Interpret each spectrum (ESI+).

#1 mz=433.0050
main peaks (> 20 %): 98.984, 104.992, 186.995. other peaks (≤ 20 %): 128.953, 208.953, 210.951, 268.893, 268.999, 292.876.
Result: Likely salt cluster ion: C10H15O10Na6+. Estimated probability 0.87. Eluted at 163 s.

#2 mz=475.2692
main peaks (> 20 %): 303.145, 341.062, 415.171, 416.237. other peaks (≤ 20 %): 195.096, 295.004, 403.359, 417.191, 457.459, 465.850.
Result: Tentative composition C28H35N4O3+. A better scan would help confirm this. Much of the strong signal is not assigned to this ion. Eluted at 232 s.

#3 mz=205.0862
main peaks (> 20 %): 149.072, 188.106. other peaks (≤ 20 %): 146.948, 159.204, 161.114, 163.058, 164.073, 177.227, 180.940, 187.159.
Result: Tentative composition C12H13O3+. A better scan would help confirm this. Much of the strong signal is not assigned to this ion. Eluted at 168 s.

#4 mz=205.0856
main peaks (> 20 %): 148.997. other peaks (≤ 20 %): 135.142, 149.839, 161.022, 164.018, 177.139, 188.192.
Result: Tentative composition C12H13O3+. A better scan would help confirm this. Much of the strong signal is not assigned to this ion. Eluted at 217 s.

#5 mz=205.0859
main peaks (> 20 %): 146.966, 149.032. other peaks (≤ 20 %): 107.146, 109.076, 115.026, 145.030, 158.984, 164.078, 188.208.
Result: Tentative composition C12H13O3+. A better scan would help confirm this. Much of the strong signal is not assigned to this ion. Eluted at 119 s.

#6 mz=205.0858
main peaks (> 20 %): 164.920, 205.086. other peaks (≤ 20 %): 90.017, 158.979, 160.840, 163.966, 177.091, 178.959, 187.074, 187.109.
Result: Tentative composition C12H13O3+. A better scan would help confirm this. Eluted at 93 s.

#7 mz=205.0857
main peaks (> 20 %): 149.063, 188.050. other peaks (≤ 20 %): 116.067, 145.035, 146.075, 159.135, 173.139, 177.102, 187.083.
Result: Tentative composition C12H13O3+. A better scan would help confirm this. Much of the strong signal is not assigned to this ion. Eluted at 143 s.

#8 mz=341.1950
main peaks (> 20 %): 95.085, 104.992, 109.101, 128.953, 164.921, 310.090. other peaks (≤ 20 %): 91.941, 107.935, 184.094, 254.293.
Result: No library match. No confident formula. Small ions: 109.101 C8H13+, 95.085 C7H11+. Eluted at 262 s.

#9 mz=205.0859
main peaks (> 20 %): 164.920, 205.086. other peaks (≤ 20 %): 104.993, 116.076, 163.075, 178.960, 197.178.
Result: Tentative composition C12H13O3+. A better scan would help confirm this. Eluted at 118 s.

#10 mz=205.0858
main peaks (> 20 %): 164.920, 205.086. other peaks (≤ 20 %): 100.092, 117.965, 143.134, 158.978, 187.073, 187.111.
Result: Tentative composition C12H13O3+. A better scan would help confirm this. Eluted at 81 s.

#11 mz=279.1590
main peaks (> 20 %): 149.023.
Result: C16H23O4+; most likely C16H22O4 as [M+H]+. No structure assigned. Class: Benzene and substituted derivatives. Estimated probability 0.72. Eluted at 130 s.
Annotated peaks: 149.023 C8H5O3+
Candidates for C16H22O4 [M+H]+, with the chance of each: Dibutyl phthalate, CCCCOC(=O)c1ccccc1C(=O)OCCCC, p=0.27 | Diisobutyl phthalate, CC(C)COC(=O)c1ccccc1C(=O)OCC(C)C, p=0.05 | Octyl hydrogen phthalate, CCCCCCCCOC(=O)c1ccccc1C(=O)O, p=0.04 | none of these, p=0.64

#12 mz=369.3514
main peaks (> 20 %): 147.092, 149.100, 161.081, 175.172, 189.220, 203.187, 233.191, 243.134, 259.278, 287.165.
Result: The ion is C27H45+. A better scan would help confirm this. Much of the strong signal is not assigned to this ion. Eluted at 103 s.

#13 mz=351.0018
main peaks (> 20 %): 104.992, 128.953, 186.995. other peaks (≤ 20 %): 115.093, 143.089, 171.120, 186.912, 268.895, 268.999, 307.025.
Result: Likely salt cluster ion: C8H12O8Na5+. Estimated probability 0.97. Eluted at 162 s.

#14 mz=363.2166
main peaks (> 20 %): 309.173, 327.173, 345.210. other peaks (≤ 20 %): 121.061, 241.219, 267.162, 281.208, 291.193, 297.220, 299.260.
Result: The ion is C21H31O5+. A better scan would help confirm this. Much of the strong signal is not assigned to this ion. Eluted at 181 s.

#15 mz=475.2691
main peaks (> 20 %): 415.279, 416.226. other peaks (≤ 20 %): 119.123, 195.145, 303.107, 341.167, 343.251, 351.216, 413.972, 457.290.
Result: Tentative composition C28H35N4O3+. A better scan would help confirm this. Much of the strong signal is not assigned to this ion. Eluted at 243 s.

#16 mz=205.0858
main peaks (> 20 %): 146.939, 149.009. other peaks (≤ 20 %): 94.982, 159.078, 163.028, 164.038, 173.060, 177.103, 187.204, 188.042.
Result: Tentative composition C12H13O3+. A better scan would help confirm this. Much of the strong signal is not assigned to this ion. Eluted at 106 s.

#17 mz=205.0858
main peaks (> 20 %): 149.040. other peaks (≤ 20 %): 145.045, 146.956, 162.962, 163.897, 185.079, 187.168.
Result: Tentative composition C12H13O3+. A better scan would help confirm this. Much of the strong signal is not assigned to this ion. Eluted at 82 s.

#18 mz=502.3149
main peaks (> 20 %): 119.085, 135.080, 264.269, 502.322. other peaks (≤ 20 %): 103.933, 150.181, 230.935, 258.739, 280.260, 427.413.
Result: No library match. Tentative formulas, best first: C29H44NO6+, score 0.47. Small ions: 119.085 C9H11+. Eluted at 237 s.

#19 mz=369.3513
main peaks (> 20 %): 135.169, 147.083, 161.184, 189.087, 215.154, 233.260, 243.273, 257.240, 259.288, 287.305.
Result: The ion is C27H45+. A better scan would help confirm this. Much of the strong signal is not assigned to this ion. Eluted at 128 s.

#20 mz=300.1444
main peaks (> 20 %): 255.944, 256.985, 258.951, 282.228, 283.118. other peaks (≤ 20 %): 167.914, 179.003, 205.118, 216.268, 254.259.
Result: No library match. No confident formula. Losses from the precursor: NH3 to 283.118. Eluted at 120 s.

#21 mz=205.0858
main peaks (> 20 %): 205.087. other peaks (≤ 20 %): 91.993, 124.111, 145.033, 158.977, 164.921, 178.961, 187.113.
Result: Tentative composition C12H13O3+. A better scan would help confirm this. Eluted at 208 s.

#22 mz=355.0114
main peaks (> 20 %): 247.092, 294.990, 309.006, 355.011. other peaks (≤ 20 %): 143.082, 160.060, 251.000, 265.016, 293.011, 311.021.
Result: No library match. No confident formula. Losses from the precursor: CH2O2 to 309.006, C2H4O2 to 294.990. Small ions: 143.082 C6H11N2O2+. Eluted at 129 s.

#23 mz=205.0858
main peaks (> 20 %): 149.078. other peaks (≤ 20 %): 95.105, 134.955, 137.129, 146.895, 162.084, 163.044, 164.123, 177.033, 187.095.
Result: Tentative composition C12H13O3+. A better scan would help confirm this. Much of the strong signal is not assigned to this ion. Eluted at 94 s.

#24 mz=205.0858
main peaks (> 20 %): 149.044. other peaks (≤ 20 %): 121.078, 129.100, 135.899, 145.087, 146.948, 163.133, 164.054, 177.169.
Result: Tentative composition C12H13O3+. A better scan would help confirm this. Much of the strong signal is not assigned to this ion. Eluted at 189 s.

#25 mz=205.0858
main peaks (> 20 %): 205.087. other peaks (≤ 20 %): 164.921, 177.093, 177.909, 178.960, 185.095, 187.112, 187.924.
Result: Tentative composition C12H13O3+. A better scan would help confirm this. Eluted at 200 s.

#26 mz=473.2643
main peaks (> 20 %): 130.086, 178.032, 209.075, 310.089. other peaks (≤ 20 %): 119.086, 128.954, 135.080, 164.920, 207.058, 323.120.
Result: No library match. No confident formula. Small ions: 130.086 C6H12NO2+, 119.086 C9H11+. Eluted at 183 s.

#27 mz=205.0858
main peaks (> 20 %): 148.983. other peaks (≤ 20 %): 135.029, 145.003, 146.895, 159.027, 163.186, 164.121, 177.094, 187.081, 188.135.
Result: Tentative composition C12H13O3+. A better scan would help confirm this. Much of the strong signal is not assigned to this ion. Eluted at 201 s.

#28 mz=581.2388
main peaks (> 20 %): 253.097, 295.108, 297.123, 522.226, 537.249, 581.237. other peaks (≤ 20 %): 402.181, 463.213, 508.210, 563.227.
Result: C33H33N4O6+; most likely C33H32N4O6 as [M+H]+. No structure assigned. Class: Tetrapyrroles and derivatives. Estimated probability 0.75. Eluted at 145 s.
Annotated peaks: 581.237 precursor | 563.227 C33H31N4O5+ | 537.249 C32H33N4O4+ | 402.181 C24H24N3O3+ | 297.123 C17H17N2O3+ | 295.108 C17H15N2O3+ | 253.097 C15H13N2O2+

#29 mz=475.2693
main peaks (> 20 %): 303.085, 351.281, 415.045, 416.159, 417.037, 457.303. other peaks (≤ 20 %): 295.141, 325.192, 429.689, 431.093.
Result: Tentative composition C28H35N4O3+. A better scan would help confirm this. Much of the strong signal is not assigned to this ion. Eluted at 215 s.

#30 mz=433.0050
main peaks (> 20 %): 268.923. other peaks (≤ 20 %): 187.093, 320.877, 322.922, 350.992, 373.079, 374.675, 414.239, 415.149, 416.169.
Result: Likely salt cluster ion: C10H15O10Na6+. A better scan would help confirm this. Estimated probability 0.85. Eluted at 163 s.

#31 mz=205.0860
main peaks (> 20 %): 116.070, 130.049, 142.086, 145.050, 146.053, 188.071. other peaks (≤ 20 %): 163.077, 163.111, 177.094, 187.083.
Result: Tentative composition C12H13O3+. A better scan would help confirm this. Eluted at 136 s.

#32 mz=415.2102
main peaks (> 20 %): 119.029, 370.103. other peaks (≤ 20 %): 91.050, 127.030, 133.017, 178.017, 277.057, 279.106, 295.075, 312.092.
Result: Tentative composition C24H31O6+. A better scan would help confirm this. Much of the strong signal is not assigned to this ion. Eluted at 216 s.

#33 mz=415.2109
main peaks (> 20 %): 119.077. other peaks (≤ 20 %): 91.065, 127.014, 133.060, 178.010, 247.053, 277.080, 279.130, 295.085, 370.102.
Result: Tentative composition C24H31O6+. A better scan would help confirm this. Much of the strong signal is not assigned to this ion. Eluted at 208 s.

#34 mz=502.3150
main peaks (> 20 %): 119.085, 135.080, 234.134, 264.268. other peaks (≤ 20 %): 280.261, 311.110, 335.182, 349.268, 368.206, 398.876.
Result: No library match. No confident formula. Small ions: 135.080 C9H11O+, 119.085 C9H11+. Eluted at 225 s.

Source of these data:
Source: Homo sapiens
Material: plasma
Method: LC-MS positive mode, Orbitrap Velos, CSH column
Extract: modified Folch chloroform/methanol
Title: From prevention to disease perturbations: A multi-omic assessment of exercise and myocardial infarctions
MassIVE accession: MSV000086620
